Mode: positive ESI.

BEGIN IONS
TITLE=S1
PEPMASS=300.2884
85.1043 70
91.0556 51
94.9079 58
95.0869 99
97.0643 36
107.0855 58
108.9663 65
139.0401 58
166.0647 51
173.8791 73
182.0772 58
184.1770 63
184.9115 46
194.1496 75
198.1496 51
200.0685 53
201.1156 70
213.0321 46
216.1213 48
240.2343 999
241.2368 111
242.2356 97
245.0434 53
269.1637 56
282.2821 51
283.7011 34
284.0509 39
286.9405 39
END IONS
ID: Best ion formula, uncertain: C18H38NO2+. Elutes at 1056 s. Energy setting: 15.

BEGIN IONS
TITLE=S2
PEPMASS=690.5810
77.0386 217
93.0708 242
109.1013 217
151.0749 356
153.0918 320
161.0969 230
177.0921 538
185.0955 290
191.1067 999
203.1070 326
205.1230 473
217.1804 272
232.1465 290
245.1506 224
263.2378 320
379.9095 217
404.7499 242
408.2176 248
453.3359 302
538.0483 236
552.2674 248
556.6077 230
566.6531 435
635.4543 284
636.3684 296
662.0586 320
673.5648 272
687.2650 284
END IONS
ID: Low-mass fragments fit 109.1013 C8H13+, 93.0708 C7H9+. Candidate ion formulas, none certain: C46H76NO3+ 0.28. Elutes at 1057 s. Energy setting: 15.

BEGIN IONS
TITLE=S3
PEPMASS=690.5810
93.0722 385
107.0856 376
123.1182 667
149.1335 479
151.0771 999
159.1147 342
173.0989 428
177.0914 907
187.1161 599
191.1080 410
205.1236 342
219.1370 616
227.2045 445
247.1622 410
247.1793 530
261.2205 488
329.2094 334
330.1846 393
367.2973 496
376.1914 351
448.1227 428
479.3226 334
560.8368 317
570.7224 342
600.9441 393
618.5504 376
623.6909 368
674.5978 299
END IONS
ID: Low-mass fragments fit 149.1335 C11H17+, 123.1182 C9H15+, 107.0856 C8H11+. Elutes at 1057 s. Energy setting: 15.

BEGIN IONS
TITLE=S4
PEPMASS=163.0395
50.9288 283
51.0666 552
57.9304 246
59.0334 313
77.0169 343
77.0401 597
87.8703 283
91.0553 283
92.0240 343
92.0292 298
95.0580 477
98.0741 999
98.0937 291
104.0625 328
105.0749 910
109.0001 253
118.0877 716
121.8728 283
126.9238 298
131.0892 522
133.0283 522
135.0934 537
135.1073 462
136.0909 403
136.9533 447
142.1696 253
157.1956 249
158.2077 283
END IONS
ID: Precursor loses CH2O to 133.0283, C3H2O3 to 77.0401. Elutes at 1058 s. Energy setting: 15.

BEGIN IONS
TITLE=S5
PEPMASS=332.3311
69.0709 49 C5H9+
81.0724 67
91.0550 263 C7H7+
92.0610 38
99.1116 42
117.0703 36
127.0657 38
150.8781 38
169.0960 38
183.9665 52
195.1108 32
213.0773 52
214.8811 40
233.2827 46
240.2692 999 C16H34N+ loss of C7H8
241.2730 133
241.7953 52
242.2742 64
243.2784 38
268.0638 38
271.1479 45
272.1410 56
281.8465 34
287.9752 56
299.9020 91
301.0270 40
319.7611 38
332.3319 951 precursor
END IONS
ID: [M]+ of C23H42N; a weak lead is Benzyl-dimethyl-tetradecylammonium, CCCCCCCCCCCCCC[N+](C)(C)Cc1ccccc1 or something close to it. A better scan would help confirm this. Estimated probability 0.52. Elutes at 1059 s. Energy setting: 15.
Ranked candidates: Benzyl-dimethyl-tetradecylammonium, CCCCCCCCCCCCCC[N+](C)(C)Cc1ccccc1 as [M]+ 0.52 | Piptamine(antibiotic), CCCCCCCCCCCCCCCN(C)Cc1ccccc1 as [M+H]+ 0.06 | N-benzylhexadecan-1-amine, CCCCCCCCCCCCCCCCNCc1ccccc1 as [M+H]+ 0.05 | not listed 0.37

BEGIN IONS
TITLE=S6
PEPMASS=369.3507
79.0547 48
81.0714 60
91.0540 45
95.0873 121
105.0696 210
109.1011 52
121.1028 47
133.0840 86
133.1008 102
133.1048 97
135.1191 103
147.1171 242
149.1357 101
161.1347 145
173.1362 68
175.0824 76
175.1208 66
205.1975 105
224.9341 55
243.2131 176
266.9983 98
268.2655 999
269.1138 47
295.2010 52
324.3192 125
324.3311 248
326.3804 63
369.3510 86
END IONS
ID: Best ion formula, uncertain: C27H45+. The call may need more than this one scan. Some main peaks are unassigned, so the spectrum may be mixed. Elutes at 1062 s. Energy setting: 15.

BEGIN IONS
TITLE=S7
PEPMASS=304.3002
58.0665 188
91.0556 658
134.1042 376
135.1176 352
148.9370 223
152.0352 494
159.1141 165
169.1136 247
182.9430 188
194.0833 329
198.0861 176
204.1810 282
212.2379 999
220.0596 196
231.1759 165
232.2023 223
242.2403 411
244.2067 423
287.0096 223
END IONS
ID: [M]+ of C21H38N; a weak lead is Benzododecinium, CCCCCCCCCCCC[N+](C)(C)Cc1ccccc1 or something close to it. Some main peaks are unassigned, so the spectrum may be mixed. Elutes at 1064 s. Energy setting: 15.

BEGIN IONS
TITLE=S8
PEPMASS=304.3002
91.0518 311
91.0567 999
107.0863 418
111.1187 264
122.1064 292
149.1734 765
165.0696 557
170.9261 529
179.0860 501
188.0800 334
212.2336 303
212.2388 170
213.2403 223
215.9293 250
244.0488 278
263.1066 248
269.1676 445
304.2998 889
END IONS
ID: Ion formula C21H38N+; adduct and structure open. A better scan would help confirm this. Some main peaks are unassigned, so the spectrum may be mixed. Elutes at 1066 s. Energy setting: 15.

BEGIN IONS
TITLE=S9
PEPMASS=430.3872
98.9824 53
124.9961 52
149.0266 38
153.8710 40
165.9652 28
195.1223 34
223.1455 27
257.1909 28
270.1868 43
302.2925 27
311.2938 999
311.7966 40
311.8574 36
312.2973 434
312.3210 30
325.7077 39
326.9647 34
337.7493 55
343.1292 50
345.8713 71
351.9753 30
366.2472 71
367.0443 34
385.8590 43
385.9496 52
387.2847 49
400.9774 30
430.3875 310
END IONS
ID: Candidate ion formulas, none certain: C25H52NO4+ 0.20. Elutes at 1067 s. Energy setting: 15.

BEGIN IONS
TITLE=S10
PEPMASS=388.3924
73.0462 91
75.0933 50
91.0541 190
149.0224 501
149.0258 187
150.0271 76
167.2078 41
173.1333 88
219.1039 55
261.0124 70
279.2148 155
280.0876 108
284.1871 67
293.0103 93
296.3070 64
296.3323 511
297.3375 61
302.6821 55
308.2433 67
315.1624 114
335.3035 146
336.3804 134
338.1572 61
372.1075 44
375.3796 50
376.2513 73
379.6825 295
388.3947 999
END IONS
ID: [M]+ of C27H50N; a weak lead is N-Benzyldimethylstearyl ammonium, CCCCCCCCCCCCCCCCCC[N+](C)(C)Cc1ccccc1 or something close to it. Elutes at 1068 s. Energy setting: 15.

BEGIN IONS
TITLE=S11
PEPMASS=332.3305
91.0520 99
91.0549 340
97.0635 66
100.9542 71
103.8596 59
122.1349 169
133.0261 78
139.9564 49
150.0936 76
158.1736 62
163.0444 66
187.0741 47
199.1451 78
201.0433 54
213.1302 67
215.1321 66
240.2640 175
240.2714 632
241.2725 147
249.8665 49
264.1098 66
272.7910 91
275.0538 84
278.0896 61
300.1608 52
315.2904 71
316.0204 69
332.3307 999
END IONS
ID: Best ion formula, uncertain: C23H42N+. Elutes at 1069 s. Energy setting: 15.

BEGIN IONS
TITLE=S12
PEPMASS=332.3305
68.0502 25 C4H6N+
91.0537 408 C7H7+
92.0586 57
104.0630 29
109.1049 34
134.1136 33
155.0719 78
173.1331 29 C13H17+
202.0745 38
205.0794 30
215.1335 25
222.0719 43
233.0420 59
240.2675 533 C16H34N+ loss of C7H8
241.2677 80
241.2741 28
242.2733 28
262.2299 44
270.2695 42
273.1709 35
276.2631 38
283.7341 72
285.0994 24
299.6838 44
315.1921 27
316.2235 28
322.8363 37
332.3295 999 precursor
END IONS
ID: [M]+ of C23H42N; a weak lead is Benzyl-dimethyl-tetradecylammonium, CCCCCCCCCCCCCC[N+](C)(C)Cc1ccccc1 or something close to it. Estimated probability 0.57. Elutes at 1069 s. Energy setting: 15.
Ranked candidates: Benzyl-dimethyl-tetradecylammonium, CCCCCCCCCCCCCC[N+](C)(C)Cc1ccccc1 as [M]+ 0.57 | Piptamine(antibiotic), CCCCCCCCCCCCCCCN(C)Cc1ccccc1 as [M+H]+ 0.09 | N-benzylhexadecan-1-amine, CCCCCCCCCCCCCCCCNCc1ccccc1 as [M+H]+ 0.07 | not listed 0.27

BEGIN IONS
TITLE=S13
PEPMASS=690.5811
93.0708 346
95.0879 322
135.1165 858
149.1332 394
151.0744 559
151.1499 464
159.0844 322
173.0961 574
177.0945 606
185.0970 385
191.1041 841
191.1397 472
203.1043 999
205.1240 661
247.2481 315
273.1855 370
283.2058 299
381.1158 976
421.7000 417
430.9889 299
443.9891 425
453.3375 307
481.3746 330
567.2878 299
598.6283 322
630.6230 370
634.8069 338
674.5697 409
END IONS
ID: Low-mass fragments fit 149.1332 C11H17+, 93.0708 C7H9+. Elutes at 1070 s. Energy setting: 15.

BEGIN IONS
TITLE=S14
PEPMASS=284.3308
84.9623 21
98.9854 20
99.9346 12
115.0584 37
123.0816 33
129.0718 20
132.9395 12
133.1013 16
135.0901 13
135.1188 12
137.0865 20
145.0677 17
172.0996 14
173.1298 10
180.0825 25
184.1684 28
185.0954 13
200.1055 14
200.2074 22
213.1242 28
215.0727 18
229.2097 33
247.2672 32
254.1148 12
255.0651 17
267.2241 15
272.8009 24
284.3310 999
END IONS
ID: Unknown. Elutes at 1070 s. Energy setting: 15.

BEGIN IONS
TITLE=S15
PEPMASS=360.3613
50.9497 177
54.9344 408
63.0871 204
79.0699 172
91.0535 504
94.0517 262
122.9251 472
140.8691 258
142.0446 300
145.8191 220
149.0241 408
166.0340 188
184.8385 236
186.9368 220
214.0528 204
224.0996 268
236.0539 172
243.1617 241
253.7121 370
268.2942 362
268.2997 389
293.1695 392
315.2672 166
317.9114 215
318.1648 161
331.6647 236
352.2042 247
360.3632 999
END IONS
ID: Ion formula C25H46N+; adduct and structure open. A better scan would help confirm this. Some main peaks are unassigned, so the spectrum may be mixed. Elutes at 1071 s. Energy setting: 15.

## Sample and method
Acquired on: Waters SYNAPT G2-S
